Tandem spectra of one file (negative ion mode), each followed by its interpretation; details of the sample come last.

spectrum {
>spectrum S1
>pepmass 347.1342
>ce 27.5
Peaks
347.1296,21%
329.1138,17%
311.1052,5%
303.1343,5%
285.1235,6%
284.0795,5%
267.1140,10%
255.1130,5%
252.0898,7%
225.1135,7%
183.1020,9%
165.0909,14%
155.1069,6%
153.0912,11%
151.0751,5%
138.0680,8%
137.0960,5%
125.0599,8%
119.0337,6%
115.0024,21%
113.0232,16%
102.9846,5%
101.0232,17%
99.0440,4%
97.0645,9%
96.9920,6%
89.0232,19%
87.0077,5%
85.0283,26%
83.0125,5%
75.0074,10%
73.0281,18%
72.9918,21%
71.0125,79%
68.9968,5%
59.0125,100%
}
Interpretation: Best ion formula, uncertain: C15H23O9-.

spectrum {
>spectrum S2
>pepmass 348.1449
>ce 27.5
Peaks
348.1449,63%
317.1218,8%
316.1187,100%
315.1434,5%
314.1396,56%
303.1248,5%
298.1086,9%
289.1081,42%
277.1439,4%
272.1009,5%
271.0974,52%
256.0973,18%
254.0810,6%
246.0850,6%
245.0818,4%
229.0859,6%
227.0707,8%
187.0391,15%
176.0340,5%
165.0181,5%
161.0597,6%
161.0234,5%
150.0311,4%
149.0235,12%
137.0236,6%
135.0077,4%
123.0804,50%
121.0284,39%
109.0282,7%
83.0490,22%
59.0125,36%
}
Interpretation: Likely formula C18H23NO6 ([M-H]-, ion C18H22NO6-).

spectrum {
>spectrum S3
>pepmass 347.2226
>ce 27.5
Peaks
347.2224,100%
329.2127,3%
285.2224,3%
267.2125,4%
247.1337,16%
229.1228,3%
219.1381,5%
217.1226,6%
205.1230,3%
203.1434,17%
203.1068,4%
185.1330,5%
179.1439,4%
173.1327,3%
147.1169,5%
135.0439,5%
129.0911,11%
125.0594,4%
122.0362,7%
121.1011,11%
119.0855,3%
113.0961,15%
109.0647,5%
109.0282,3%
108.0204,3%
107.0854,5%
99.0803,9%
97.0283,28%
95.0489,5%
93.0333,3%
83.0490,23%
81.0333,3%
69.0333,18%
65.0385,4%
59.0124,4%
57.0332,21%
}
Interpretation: Composition C21H31O4-; not identified further.

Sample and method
Study organism: Citrus trifoliata
MS platform: Q Exactive
Study: Reference metabolome of Citrus trifoliata, several tissues, redundant spectra removed
